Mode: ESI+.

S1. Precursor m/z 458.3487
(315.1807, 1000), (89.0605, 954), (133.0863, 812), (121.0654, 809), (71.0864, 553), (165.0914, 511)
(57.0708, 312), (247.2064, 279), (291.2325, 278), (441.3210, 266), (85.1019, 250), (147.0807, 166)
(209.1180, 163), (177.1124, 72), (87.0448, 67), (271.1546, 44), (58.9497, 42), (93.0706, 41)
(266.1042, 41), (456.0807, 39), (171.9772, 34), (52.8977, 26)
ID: Tentatively CCCCCCCCCc1ccc(OCCOCCOCCOCCOCCO)cc1 or a related isomer (C25H44O6, [M+NH4]+). Likely class: Benzene and substituted derivatives. Observed at 16.0 min.
Annotated peaks: m/z 315.1807 C16H27O6+ | m/z 271.1546 C14H23O5+ | m/z 247.2064 C17H27O+ | m/z 209.1180 C12H17O3+ | m/z 165.0914 C10H13O2+ | m/z 147.0807 C10H11O+ | m/z 121.0654 C8H9O+ | m/z 93.0706 C7H9+ | m/z 87.0448 C4H7O2+ | m/z 85.1019 C6H13+ | m/z 71.0864 C5H11+ | m/z 57.0708 C4H9+
Ranked candidates for C25H44O6 [M+NH4]+: 0.28 CCCCCCC(C)(C)c1ccc(OCCOCCOCCOCCOCCO)cc1 | 0.14 CCCCCCCCCc1ccc(OCCOCCOCCOCCOCCO)cc1 | 0.58 not listed

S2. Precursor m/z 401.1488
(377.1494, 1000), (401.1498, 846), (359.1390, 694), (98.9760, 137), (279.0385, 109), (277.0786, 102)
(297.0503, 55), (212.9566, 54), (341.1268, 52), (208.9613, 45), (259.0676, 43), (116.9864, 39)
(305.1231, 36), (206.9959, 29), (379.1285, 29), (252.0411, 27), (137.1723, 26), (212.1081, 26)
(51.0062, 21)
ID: Reads as metal adduct ion. Observed at 15.7 min.

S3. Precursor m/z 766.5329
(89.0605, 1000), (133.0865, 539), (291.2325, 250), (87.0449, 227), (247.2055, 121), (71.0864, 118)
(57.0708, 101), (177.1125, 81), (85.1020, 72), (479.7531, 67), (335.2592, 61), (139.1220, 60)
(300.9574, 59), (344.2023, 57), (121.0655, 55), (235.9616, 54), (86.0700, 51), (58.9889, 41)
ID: Tentatively CCCCCCCCCc1ccc(OCCOCCOCCOCCOCCOCCOCCOCCOCCOCCOCCOCCO)cc1 or a related isomer (C39H72O13, [M+NH4]+). Likely class: Phenol ethers. Observed at 16.0 min.
Annotated peaks: m/z 344.2023 C24H26NO+ | m/z 335.2592 C21H35O3+ | m/z 291.2325 C19H31O2+ | m/z 177.1125 C8H17O4+ | m/z 133.0865 C6H13O3+ | m/z 121.0655 C8H9O+ | m/z 89.0605 C4H9O2+ | m/z 87.0449 C4H7O2+ | m/z 85.1020 C6H13+ | m/z 71.0864 C5H11+ | m/z 57.0708 C4H9+
Ranked candidates for C39H72O13 [M+NH4]+: 0.34 CCCCCCCCCc1ccc(OCCOCCOCCOCCOCCOCCOCCOCCOCCOCCOCCOCCO)cc1 | 0.10 CCCCCCC(C)(C)c1ccc(OCCOCCOCCOCCOCCOCCOCCOCCOCCOCCOCCOCCO)cc1 | 0.06 CCC(C)CCC(CC)c1ccc(OCCOCCOCCOCCOCCOCCOCCOCCOCCOCCOCCOCCO)cc1 | 0.03 CCCCC(CCCC)c1ccc(OCCOCCOCCOCCOCCOCCOCCOCCOCCOCCOCCOCCO)cc1 | 0.47 not listed

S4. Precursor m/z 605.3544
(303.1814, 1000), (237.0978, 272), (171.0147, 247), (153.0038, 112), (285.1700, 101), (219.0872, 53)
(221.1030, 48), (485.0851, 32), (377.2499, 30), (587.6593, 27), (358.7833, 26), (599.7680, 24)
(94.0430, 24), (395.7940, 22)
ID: The ion at 303.1814 would be the monomer if this is a proton-bound dimer. Formula candidates: C30H53O12+ (73% of fragment height). If right, neutral C30H52O12, [M+H]+. Assuming C30H53O12+: fragments: 303.1814 C15H27O6+, 285.1700 C15H25O5+, 237.0978 C9H17O7+, 221.1030 C9H17O6+, 219.0872 C9H15O6+, 171.0147 C3H7O8+, 153.0038 C3H5O7+. Observed at 15.7 min.

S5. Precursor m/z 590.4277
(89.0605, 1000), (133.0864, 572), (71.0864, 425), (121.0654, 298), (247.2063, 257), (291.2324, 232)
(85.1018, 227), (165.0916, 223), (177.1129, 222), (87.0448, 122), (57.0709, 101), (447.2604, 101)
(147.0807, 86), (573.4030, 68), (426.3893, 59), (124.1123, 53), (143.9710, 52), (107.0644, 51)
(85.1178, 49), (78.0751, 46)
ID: Tentatively CCCCCCCCCc1ccc(OCCOCCOCCOCCOCCOCCOCCOCCO)cc1 or a related isomer (C31H56O9, [M+NH4]+). Likely class: Phenol ethers. Observed at 16.0 min.
Annotated peaks: m/z 573.4030 C31H57O9+ | m/z 447.2604 C22H39O9+ | m/z 291.2324 C19H31O2+ | m/z 247.2063 C17H27O+ | m/z 165.0916 C10H13O2+ | m/z 147.0807 C10H11O+ | m/z 121.0654 C8H9O+ | m/z 87.0448 C4H7O2+ | m/z 85.1018 C6H13+ | m/z 71.0864 C5H11+ | m/z 57.0709 C4H9+
Ranked candidates for C31H56O9 [M+NH4]+: 0.42 CCCCCCCCCc1ccc(OCCOCCOCCOCCOCCOCCOCCOCCO)cc1 | 0.07 CCCCCCC(C)(C)c1ccc(OCCOCCOCCOCCOCCOCCOCCOCCO)cc1 | 0.03 CCC(C)CCC(CC)c1ccc(OCCOCCOCCOCCOCCOCCOCCOCCO)cc1 | 0.48 not listed

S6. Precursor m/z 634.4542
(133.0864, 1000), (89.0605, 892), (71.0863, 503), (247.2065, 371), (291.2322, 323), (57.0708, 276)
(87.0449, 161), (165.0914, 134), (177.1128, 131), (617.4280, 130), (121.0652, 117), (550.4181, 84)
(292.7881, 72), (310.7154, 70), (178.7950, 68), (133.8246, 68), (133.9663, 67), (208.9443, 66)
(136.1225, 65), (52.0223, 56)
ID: [M+NH4]+ of C33H60O10; best candidate, uncertain: Nonoxynol-9, CCCCCCCCCc1ccc(OCCOCCOCCOCCOCCOCCOCCOCCOCCO)cc1. Observed at 16.0 min.
Annotated peaks: m/z 617.4280 C33H61O10+ | m/z 291.2322 C19H31O2+ | m/z 247.2065 C17H27O+ | m/z 177.1128 C8H17O4+ | m/z 165.0914 C10H13O2+ | m/z 133.0864 C6H13O3+ | m/z 121.0652 C8H9O+ | m/z 89.0605 C4H9O2+ | m/z 87.0449 C4H7O2+ | m/z 71.0863 C5H11+ | m/z 57.0708 C4H9+
Ranked candidates for C33H60O10 [M+NH4]+: 0.52 Nonoxynol-9, CCCCCCCCCc1ccc(OCCOCCOCCOCCOCCOCCOCCOCCOCCO)cc1 | 0.08 CCCCCCC(C)(C)c1ccc(OCCOCCOCCOCCOCCOCCOCCOCCOCCO)cc1 | 0.06 CCC(C)CC(C)(CC)c1ccc(OCCOCCOCCOCCOCCOCCOCCOCCOCCO)cc1 | 0.06 CCC(C)CCC(CC)c1ccc(OCCOCCOCCOCCOCCOCCOCCOCCOCCO)cc1 | 0.28 not listed

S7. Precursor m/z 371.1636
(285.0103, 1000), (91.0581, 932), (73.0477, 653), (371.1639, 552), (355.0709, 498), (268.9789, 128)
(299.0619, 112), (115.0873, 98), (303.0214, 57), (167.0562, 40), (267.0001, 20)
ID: Reads as siloxane background ion. Observed at 16.0 min.

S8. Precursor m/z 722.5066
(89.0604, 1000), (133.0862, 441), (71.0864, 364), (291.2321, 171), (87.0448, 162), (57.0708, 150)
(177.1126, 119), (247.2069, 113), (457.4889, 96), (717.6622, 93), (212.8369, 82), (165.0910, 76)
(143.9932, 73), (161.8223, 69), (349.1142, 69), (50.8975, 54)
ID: Tentatively CCCCCCCCCc1ccc(OCCOCCOCCOCCOCCOCCOCCOCCOCCOCCOCCO)cc1 or a related isomer (C37H68O12, [M+NH4]+). Likely class: Phenol ethers. Observed at 16.0 min.
Annotated peaks: m/z 349.1142 C14H21O10+ | m/z 291.2321 C19H31O2+ | m/z 247.2069 C17H27O+ | m/z 177.1126 C8H17O4+ | m/z 165.0910 C10H13O2+ | m/z 133.0862 C6H13O3+ | m/z 89.0604 C4H9O2+ | m/z 87.0448 C4H7O2+ | m/z 71.0864 C5H11+ | m/z 57.0708 C4H9+
Ranked candidates for C37H68O12 [M+NH4]+: 0.33 CCCCCCCCCc1ccc(OCCOCCOCCOCCOCCOCCOCCOCCOCCOCCOCCO)cc1 | 0.11 CCCCCCC(C)(C)c1ccc(OCCOCCOCCOCCOCCOCCOCCOCCOCCOCCOCCO)cc1 | 0.06 CCC(C)CCC(CC)c1ccc(OCCOCCOCCOCCOCCOCCOCCOCCOCCOCCOCCO)cc1 | 0.50 not listed

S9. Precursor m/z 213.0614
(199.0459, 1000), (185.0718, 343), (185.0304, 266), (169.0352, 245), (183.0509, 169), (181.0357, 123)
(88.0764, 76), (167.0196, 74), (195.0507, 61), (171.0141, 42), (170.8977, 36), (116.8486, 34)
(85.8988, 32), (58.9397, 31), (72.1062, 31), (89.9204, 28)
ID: Precursor loses C2H4 to 185.0304, CH2O to 183.0509, CH4O to 181.0357. Observed at 15.7 min.

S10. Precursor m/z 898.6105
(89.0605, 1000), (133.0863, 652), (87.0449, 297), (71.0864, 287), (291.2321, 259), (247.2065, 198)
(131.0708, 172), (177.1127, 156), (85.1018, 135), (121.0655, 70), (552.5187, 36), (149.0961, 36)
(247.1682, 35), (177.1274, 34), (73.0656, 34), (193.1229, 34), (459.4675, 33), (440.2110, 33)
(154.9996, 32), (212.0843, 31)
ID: Tentatively CCCCCCCCCc1ccc(OCCOCCOCCOCCOCCOCCOCCOCCOCCOCCOCCOCCOCCOCCOCCO)cc1 or a related isomer (C45H84O16, [M+NH4]+). Likely class: Phenol ethers. Observed at 16.1 min.
Annotated peaks: m/z 291.2321 C19H31O2+ | m/z 247.2065 C17H27O+ | m/z 177.1127 C8H17O4+ | m/z 133.0863 C6H13O3+ | m/z 131.0708 C6H11O3+ | m/z 121.0655 C8H9O+ | m/z 89.0605 C4H9O2+ | m/z 87.0449 C4H7O2+ | m/z 85.1018 C6H13+ | m/z 71.0864 C5H11+
Ranked candidates for C45H84O16 [M+NH4]+: 0.38 CCCCCCCCCc1ccc(OCCOCCOCCOCCOCCOCCOCCOCCOCCOCCOCCOCCOCCOCCOCCO)cc1 | 0.06 CCCCCCCCCc1ccccc1OCCOCCOCCOCCOCCOCCOCCOCCOCCOCCOCCOCCOCCOCCOCCO | 0.04 CCC(C)CCC(CC)c1ccc(OCCOCCOCCOCCOCCOCCOCCOCCOCCOCCOCCOCCOCCOCCOCCO)cc1 | 0.04 CCCCCCC(C)(C)c1ccc(OCCOCCOCCOCCOCCOCCOCCOCCOCCOCCOCCOCCOCCOCCOCCO)cc1 | 0.03 CCCCCC(C)(CC)c1ccc(OCCOCCOCCOCCOCCOCCOCCOCCOCCOCCOCCOCCOCCOCCOCCO)cc1 | 0.45 not listed

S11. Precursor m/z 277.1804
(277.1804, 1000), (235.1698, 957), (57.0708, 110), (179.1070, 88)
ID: Tentatively (2,6-ditert-butyl-4-formylphenyl) acetate, CC(=O)Oc1c(C(C)(C)C)cc(C=O)cc1C(C)(C)C or a related isomer (C17H24O3, [M+H]+). Observed at 15.8 min.
Annotated peaks: m/z 277.1804 precursor | m/z 235.1698 C15H23O2+ | m/z 179.1070 C11H15O2+ | m/z 57.0708 C4H9+
Ranked candidates for C17H24O3 [M+H]+: 0.35 (2,6-ditert-butyl-4-formylphenyl) acetate, CC(=O)Oc1c(C(C)(C)C)cc(C=O)cc1C(C)(C)C | 0.05 (2,4-ditert-butyl-6-formylphenyl) acetate, CC(=O)Oc1c(C=O)cc(C(C)(C)C)cc1C(C)(C)C | 0.03 (3,6-ditert-butyl-2-formylphenyl) acetate, CC(=O)Oc1c(C(C)(C)C)ccc(C(C)(C)C)c1C=O | 0.03 CC(=O)OC=C1C=C(C(C)(C)C)C(=O)C(C(C)(C)C)=C1 | 0.54 not listed

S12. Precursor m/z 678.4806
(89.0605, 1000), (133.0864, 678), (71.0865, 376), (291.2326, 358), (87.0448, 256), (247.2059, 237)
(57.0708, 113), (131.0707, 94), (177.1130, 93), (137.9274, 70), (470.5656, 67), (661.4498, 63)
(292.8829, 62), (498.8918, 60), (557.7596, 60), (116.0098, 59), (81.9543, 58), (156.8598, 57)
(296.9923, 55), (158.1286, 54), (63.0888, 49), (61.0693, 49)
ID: Tentatively CC(C)CCCCCCc1ccc(OCCOCCOCCOCCOCCOCCOCCOCCOCCOCCO)cc1 or a related isomer (C35H64O11, [M+NH4]+). Likely class: Phenol ethers. Observed at 16.0 min.
Annotated peaks: m/z 291.2326 C19H31O2+ | m/z 247.2059 C17H27O+ | m/z 177.1130 C8H17O4+ | m/z 133.0864 C6H13O3+ | m/z 131.0707 C6H11O3+ | m/z 89.0605 C4H9O2+ | m/z 87.0448 C4H7O2+ | m/z 71.0865 C5H11+ | m/z 57.0708 C4H9+
Ranked candidates for C35H64O11 [M+NH4]+: 0.29 CCCCCCCCCc1ccc(OCCOCCOCCOCCOCCOCCOCCOCCOCCOCCO)cc1 | 0.14 CCCCCCC(C)(C)c1ccc(OCCOCCOCCOCCOCCOCCOCCOCCOCCOCCO)cc1 | 0.06 CC(C)C(C)CC(C)(C)c1ccc(OCCOCCOCCOCCOCCOCCOCCOCCOCCOCCO)cc1 | 0.03 CC(C)CCCCCCc1ccc(OCCOCCOCCOCCOCCOCCOCCOCCOCCOCCO)cc1 | 0.48 not listed

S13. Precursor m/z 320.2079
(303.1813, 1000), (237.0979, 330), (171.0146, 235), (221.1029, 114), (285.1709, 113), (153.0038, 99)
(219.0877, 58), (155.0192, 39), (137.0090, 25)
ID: Precursor loses NH3 to 303.1813, H2O + NH3 to 285.1709. Observed at 15.7 min.

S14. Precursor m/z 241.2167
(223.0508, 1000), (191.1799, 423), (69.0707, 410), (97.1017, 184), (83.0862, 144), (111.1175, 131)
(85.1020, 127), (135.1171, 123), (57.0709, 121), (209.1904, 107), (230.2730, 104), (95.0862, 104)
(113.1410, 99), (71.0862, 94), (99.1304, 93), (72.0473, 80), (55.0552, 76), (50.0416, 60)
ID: Ion C15H29O2+, likely [M+H]+ of C15H28O2; structure open. Observed at 15.7 min.
Annotated peaks: m/z 209.1904 C14H25O+ | m/z 191.1799 C14H23+ | m/z 111.1175 C8H15+ | m/z 97.1017 C7H13+ | m/z 95.0862 C7H11+ | m/z 85.1020 C6H13+ | m/z 83.0862 C6H11+ | m/z 71.0862 C5H11+ | m/z 69.0707 C5H9+ | m/z 57.0709 C4H9+ | m/z 55.0552 C4H7+
Ranked candidates for C15H28O2 [M+H]+: 0.07 Cyclopentadecanolide, O=C1CCCCCCCCCCCCCCO1 | 0.05 Citronellyl valerate, CCCCC(=O)OCCC(C)CCC=C(C)C | 0.88 not listed

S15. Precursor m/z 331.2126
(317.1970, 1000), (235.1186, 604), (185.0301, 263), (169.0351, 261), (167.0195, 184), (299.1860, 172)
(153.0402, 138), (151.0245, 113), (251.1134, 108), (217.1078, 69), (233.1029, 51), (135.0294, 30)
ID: Precursor loses CH4O to 299.1860. Formula candidates: C17H31O6+ (64% of fragment height). Observed at 15.7 min.

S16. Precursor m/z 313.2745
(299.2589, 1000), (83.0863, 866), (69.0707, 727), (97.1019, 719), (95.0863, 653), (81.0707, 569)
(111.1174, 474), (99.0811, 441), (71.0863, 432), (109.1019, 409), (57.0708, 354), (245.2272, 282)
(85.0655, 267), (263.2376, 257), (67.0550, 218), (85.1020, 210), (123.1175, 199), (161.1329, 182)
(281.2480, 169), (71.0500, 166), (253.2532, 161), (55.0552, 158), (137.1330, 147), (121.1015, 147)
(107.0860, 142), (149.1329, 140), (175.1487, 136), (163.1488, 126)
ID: Ion C19H37O3+, likely [M+H]+ of C19H36O3; structure open. Likely class: Fatty Acyls. Observed at 16.0 min.
Annotated peaks: m/z 299.2589 C18H35O3+ | m/z 281.2480 C18H33O2+ | m/z 263.2376 C18H31O+ | m/z 253.2532 C17H33O+ | m/z 245.2272 C18H29+ | m/z 163.1488 C12H19+ | m/z 161.1329 C12H17+ | m/z 149.1329 C11H17+ | m/z 137.1330 C10H17+ | m/z 123.1175 C9H15+ | m/z 121.1015 C9H13+ | m/z 111.1174 C8H15+ | m/z 109.1019 C8H13+ | m/z 107.0860 C8H11+ | m/z 99.0811 C6H11O+ | m/z 97.1019 C7H13+ | m/z 95.0863 C7H11+ | m/z 85.1020 C6H13+ | m/z 85.0655 C5H9O+ | m/z 83.0863 C6H11+ | m/z 81.0707 C6H9+ | m/z 71.0863 C5H11+ | m/z 71.0500 C4H7O+ | m/z 69.0707 C5H9+ | m/z 67.0550 C5H7+ | m/z 57.0708 C4H9+ | m/z 55.0552 C4H7+

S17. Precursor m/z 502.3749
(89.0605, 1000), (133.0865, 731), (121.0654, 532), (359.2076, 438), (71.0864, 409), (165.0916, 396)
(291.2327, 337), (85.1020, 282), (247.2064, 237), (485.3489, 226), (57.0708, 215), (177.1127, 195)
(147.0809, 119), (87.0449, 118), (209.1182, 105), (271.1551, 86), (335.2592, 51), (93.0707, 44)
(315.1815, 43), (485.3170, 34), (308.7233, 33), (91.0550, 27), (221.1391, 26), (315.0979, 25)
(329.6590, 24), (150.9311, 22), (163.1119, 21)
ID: Tentatively CCCCCCCCCc1ccc(OCCOCCOCCOCCOCCOCCO)cc1 or a related isomer (C27H48O7, [M+NH4]+). Likely class: Benzene and substituted derivatives. Observed at 16.0 min.
Annotated peaks: m/z 485.3489 C27H49O7+ | m/z 359.2076 C18H31O7+ | m/z 315.1815 C16H27O6+ | m/z 271.1551 C14H23O5+ | m/z 247.2064 C17H27O+ | m/z 209.1182 C12H17O3+ | m/z 165.0916 C10H13O2+ | m/z 147.0809 C10H11O+ | m/z 121.0654 C8H9O+ | m/z 93.0707 C7H9+ | m/z 87.0449 C4H7O2+ | m/z 85.1020 C6H13+ | m/z 71.0864 C5H11+ | m/z 57.0708 C4H9+
Ranked candidates for C27H48O7 [M+NH4]+: 0.21 CCCCCCC(C)(C)c1ccc(OCCOCCOCCOCCOCCOCCO)cc1 | 0.14 CCCCCCCCCc1ccc(OCCOCCOCCOCCOCCOCCO)cc1 | 0.65 not listed

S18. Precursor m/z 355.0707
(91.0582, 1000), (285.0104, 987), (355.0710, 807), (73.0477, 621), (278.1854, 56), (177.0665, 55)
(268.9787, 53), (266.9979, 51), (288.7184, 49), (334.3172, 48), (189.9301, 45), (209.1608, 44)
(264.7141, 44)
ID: Reads as siloxane background ion. Observed at 16.0 min.

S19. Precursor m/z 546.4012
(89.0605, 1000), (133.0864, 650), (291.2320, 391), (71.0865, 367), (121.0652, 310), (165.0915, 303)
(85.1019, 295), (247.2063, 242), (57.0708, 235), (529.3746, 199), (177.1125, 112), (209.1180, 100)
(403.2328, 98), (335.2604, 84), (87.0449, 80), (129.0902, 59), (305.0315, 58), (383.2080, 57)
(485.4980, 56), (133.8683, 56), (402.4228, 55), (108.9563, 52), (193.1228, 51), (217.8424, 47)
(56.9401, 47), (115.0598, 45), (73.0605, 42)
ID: [M+NH4]+ of C29H52O8; best candidate, uncertain: CCCCCCCCCc1ccc(OCCOCCOCCOCCOCCOCCOCCO)cc1. Likely class: Phenol ethers. Observed at 16.0 min.
Annotated peaks: m/z 529.3746 C29H53O8+ | m/z 291.2320 C19H31O2+ | m/z 247.2063 C17H27O+ | m/z 209.1180 C12H17O3+ | m/z 193.1228 C12H17O2+ | m/z 165.0915 C10H13O2+ | m/z 121.0652 C8H9O+ | m/z 87.0449 C4H7O2+ | m/z 85.1019 C6H13+ | m/z 71.0865 C5H11+ | m/z 57.0708 C4H9+
Ranked candidates for C29H52O8 [M+NH4]+: 0.54 CCCCCCCCCc1ccc(OCCOCCOCCOCCOCCOCCOCCO)cc1 | 0.09 CCCCCCC(C)(C)c1ccc(OCCOCCOCCOCCOCCOCCOCCO)cc1 | 0.04 CCC(C)CCC(CC)c1ccc(OCCOCCOCCOCCOCCOCCOCCO)cc1 | 0.33 not listed

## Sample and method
Organism or sample type: Pseudomonas frederiksbergensis
Acquired on: Q Exactive
Preparation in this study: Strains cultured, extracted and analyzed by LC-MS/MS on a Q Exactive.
Strain: OS210
Study: Tiny Earth JGI strains Batch 1
